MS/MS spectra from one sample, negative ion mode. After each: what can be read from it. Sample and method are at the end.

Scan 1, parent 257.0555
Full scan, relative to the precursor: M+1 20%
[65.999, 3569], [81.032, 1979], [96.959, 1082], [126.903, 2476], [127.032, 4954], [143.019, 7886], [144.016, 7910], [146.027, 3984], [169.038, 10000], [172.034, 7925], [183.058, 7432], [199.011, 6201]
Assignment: Best ion formula, uncertain: C13H9N2O4-. A better scan would help confirm this. Much of the strong signal is not assigned to this ion. Elutes at 0.5 min. Energy setting: 30.

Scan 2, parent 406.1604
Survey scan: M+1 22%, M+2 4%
[80.050, 104], [124.040, 6992] = C6H6NO2-, [131.062, 138], [156.066, 10000] = C7H10NO3-
Assignment: Best ion formula, uncertain: C19H24N3O7-. Elutes at 0.5 min. Energy setting: 30.

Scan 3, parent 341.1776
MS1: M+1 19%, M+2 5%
[183.012, 367] = C8H7O3S- loss of C10H22O, [184.017, 82], [295.133, 136], [341.178, 10000] = C18H29O4S- precursor
Assignment: Ion C18H29O4S-, likely [M-H]- of C18H30O4S; structure open. A better scan would help confirm this. Elutes at 0.5 min. Energy setting: 30.

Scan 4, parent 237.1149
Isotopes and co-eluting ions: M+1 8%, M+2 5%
[79.960, 146], [96.961, 10000] = HO4S- loss of C10H20, [98.961, 649], [155.026, 305], [157.029, 153]
Assignment: Ion C10H21O4S-, likely [M-H]- of C10H22O4S; structure open. Likely class: Organic sulfuric acids and derivatives. A better scan would help confirm this. Elutes at 0.4 min. Energy setting: 30.
Candidates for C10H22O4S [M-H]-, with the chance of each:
decyl hydrogen sulfate, CCCCCCCCCCOS(=O)(=O)O (0.14)
3-ethyloctyl hydrogen sulfate, CCCCCC(CC)CCOS(=O)(=O)O (0.05)
decan-2-yl hydrogen sulfate, CCCCCCCCC(C)OS(=O)(=O)O (0.05)
something else (0.76)

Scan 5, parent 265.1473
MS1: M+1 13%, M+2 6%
[79.957, 257], [96.960, 10000] = HO4S- loss of C12H24, [265.147, 5903] = C12H25O4S- precursor
Assignment: [M-H]- of C12H26O4S; probably Dodecyl sulfate, CCCCCCCCCCCCOS(=O)(=O)O or a near isomer. Likely class: Organic sulfuric acids and derivatives. Elutes at 0.4 min. Energy setting: 30.
Candidates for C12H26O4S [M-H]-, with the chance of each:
Dodecyl sulfate, CCCCCCCCCCCCOS(=O)(=O)O (0.81)
something else (0.19)

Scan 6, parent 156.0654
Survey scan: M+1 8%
[59.014, 10000] = C2H3O2- loss of C5H7NO, [60.022, 5649]
Assignment: The ion is C7H10NO3-. A better scan would help confirm this. Elutes at 0.5 min. Energy setting: 30.
Candidates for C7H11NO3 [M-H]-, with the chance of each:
ethyl 2-cyano-3-methoxypropanoate, CCOC(=O)C(C#N)COC (0.14)
something else (0.86)

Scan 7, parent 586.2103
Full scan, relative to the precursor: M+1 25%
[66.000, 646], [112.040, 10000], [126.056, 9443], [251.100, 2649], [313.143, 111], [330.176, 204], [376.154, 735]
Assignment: Formula candidates: C26H36NO14- (100% of fragment height). Top candidate: [M-H]- of C26H37NO14. Under C26H36NO14-: fragments: 376.154 C23H22NO4-, 126.056 C6H8NO2-, 112.040 C5H6NO2-, 66.000 C3NO-. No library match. Elutes at 0.6 min. Energy setting: 30.

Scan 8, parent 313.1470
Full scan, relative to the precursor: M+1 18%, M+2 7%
[183.011, 938] = C8H7O3S- loss of C8H18O, [184.020, 373], [313.148, 10000] = C16H25O4S- precursor
Assignment: Ion C16H25O4S-, likely [M-H]- of C16H26O4S; structure open. Likely class: Benzene and substituted derivatives. Elutes at 0.5 min. Energy setting: 30.

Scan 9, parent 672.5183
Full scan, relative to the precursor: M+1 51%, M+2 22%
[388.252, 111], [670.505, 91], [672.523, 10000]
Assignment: Best ion formula, uncertain: C37H72N2O6P-. What was isolated is the M+1 isotope of that ion. Elutes at 0.5 min. Energy setting: 30.

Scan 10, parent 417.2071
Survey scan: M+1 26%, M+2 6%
[96.964, 95], [126.907, 65], [289.043, 164], [289.062, 147], [290.056, 131], [337.199, 1025] = C17H34ClO2S- loss of CH4O4, [337.220, 106], [369.192, 684], [417.207, 10000] = C18H38ClO6S- precursor
Assignment: Best ion formula, uncertain: C18H38ClO6S-. This ion alone may not settle the call. Elutes at 0.5 min. Energy setting: 30.

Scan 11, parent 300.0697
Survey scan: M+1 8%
[44.999, 1721] = CHO2-, [55.019, 793] = C3H3O-, [57.034, 5419] = C3H5O-, [59.015, 329], [61.989, 7744], [65.998, 3301] = C3NO-, [69.034, 888] = C4H5O-, [79.962, 191], [83.012, 876] = C4H3O2-, [85.028, 2956] = C4H5O2-, [87.008, 10000] = C3H3O3-, [97.027, 1053], [98.957, 425], [99.008, 2340] = C4H3O3-, [111.008, 451] = C5H3O3- loss of C7H11NO5, [112.038, 1811] = C5H6NO2- loss of C7H8O6, [122.030, 1418], [129.018, 6922] = C5H5O4- loss of C7H9NO4, [146.026, 1808], [184.020, 2175], [218.044, 1579] = C11H8NO4- loss of CH6O4
Assignment: Best ion formula, uncertain: C12H14NO8-. This ion alone may not settle the call. Elutes at 0.6 min. Energy setting: 30.

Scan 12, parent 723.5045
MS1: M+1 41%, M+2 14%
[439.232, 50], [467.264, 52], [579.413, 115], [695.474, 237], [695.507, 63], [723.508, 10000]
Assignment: Neutral losses: CO to 695.507, C2H4 to 695.474. Formula candidates: C41H71O10- (100% of fragment height). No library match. Elutes at 0.4 min. Energy setting: 30.

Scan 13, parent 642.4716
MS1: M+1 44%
[388.250, 93] = C23H34NO4-, [616.461, 199] = C37H62NO6- loss of C2H2, [642.475, 10000] = C39H64NO6- precursor
Assignment: Best ion formula, uncertain: C39H64NO6-. A better scan would help confirm this. Elutes at 0.5 min. Energy setting: 30.

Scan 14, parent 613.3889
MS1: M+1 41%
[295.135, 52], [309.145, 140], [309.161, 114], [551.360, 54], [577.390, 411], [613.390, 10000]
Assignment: Formula candidates: C33H57O10- (100% of fragment height). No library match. Elutes at 0.4 min. Energy setting: 30.

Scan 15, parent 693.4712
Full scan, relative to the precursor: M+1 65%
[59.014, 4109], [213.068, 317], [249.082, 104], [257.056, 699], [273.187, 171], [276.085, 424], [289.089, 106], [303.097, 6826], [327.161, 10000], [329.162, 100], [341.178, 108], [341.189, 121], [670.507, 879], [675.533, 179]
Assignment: Low-mass fragments fit 59.014 C2H3O2-. Formula candidates: C36H70O10P- (90% of fragment height). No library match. Elutes at 0.5 min. Energy setting: 30.

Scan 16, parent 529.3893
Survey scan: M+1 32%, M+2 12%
[79.956, 54], [255.229, 104] = C16H31O2-, [273.153, 555] = C14H25O3S-, [441.237, 81], [529.390, 10000] = C30H57O5S- precursor
Assignment: Best ion formula, uncertain: C30H57O5S-. Elutes at 0.5 min. Energy setting: 30.

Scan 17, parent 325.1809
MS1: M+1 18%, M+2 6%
[96.959, 231], [183.010, 555] = C8H7O3S- loss of C10H22, [184.018, 107], [325.180, 10000] = C18H29O3S- precursor
Assignment: Tentatively Dodecylbenzenesulfonic acid, CCCCCCCCCCCCc1ccc(S(=O)(=O)O)cc1 or a related isomer (C18H30O3S, [M-H]-). Elutes at 0.5 min. Energy setting: 30.
Candidates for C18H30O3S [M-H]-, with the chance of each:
Dodecylbenzenesulfonic acid, CCCCCCCCCCCCc1ccc(S(=O)(=O)O)cc1 (0.43)
4-dodecan-3-ylbenzenesulfonic acid, CCCCCCCCCC(CC)c1ccc(S(=O)(=O)O)cc1 (0.05)
something else (0.52)

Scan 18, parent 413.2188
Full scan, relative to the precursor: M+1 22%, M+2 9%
[80.965, 301] = HO3S-, [91.055, 159] = C7H7-, [96.960, 273] = HO4S-, [163.038, 319] = C9H7O3-, [413.220, 10000] = C18H37O8S- precursor
Assignment: Best ion formula, uncertain: C18H37O8S-. This ion alone may not settle the call. Elutes at 0.5 min. Energy setting: 30.

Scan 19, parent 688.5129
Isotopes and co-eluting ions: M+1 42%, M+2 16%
[432.275, 57] = C25H38NO5-, [660.485, 136] = C39H66NO7- loss of C2H4, [688.512, 10000] = C41H70NO7- precursor
Assignment: Best ion formula, uncertain: C41H70NO7-. This ion alone may not settle the call. Elutes at 0.5 min. Energy setting: 30.

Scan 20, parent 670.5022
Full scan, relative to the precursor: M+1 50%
[388.251, 76] = C23H34NO4-, [666.480, 52], [670.510, 10000] = C41H68NO6- precursor
Assignment: Best ion formula, uncertain: C41H68NO6-. Elutes at 0.5 min. Energy setting: 30.

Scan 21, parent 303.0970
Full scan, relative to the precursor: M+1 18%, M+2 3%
[79.957, 4277], [127.030, 4910], [131.025, 1782], [143.024, 5762], [144.044, 2153] = C9H6NO- loss of C6H9NO4, [146.024, 4829], [156.043, 4167] = C10H6NO- loss of C5H9NO4, [169.039, 3352], [171.019, 1818], [172.037, 6196], [173.034, 1868] = C9H5N2O2- loss of C6H10O3, [181.039, 1720], [183.054, 2357] = C11H7N2O- loss of C4H8O4, [186.055, 2256] = C11H8NO2- loss of C4H7NO3, [199.015, 2590], [200.034, 10000] = C11H6NO3- loss of C4H9NO2, [202.046, 1906], [218.046, 1606] = C11H8NO4- loss of C4H7NO, [219.061, 1453], [227.044, 1554] = C12H7N2O3- loss of C3H8O2, [230.047, 2205] = C12H8NO4- loss of C3H7NO, [276.089, 1772] = C14H14NO5- loss of HCN
Assignment: Ion C15H15N2O5-, likely [M-H]- of C15H16N2O5; structure open. Elutes at 0.5 min. Energy setting: 30.

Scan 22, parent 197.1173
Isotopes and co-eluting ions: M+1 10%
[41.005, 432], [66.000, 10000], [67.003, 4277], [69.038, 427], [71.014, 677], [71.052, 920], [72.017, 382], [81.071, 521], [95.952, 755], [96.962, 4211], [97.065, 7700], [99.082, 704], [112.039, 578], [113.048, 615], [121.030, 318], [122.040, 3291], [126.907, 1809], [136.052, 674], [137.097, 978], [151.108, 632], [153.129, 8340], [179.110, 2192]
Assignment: Ion C11H17O3-, likely [M-H]- of C11H18O3; structure open. Much of the strong signal is not assigned to this ion. Elutes at 0.6 min. Energy setting: 30.

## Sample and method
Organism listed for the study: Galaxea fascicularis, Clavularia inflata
Instrument: ABI Sciex 6600 TripleTOF
This injection: method: HILIC, negative mode; treatment: control (27 °C); material: whole coral holobiont; time: 72 h; chromatography: HILIC; ACQUITY UPLC BEH Amide (100 x 2.1mm,1.7um)
Study: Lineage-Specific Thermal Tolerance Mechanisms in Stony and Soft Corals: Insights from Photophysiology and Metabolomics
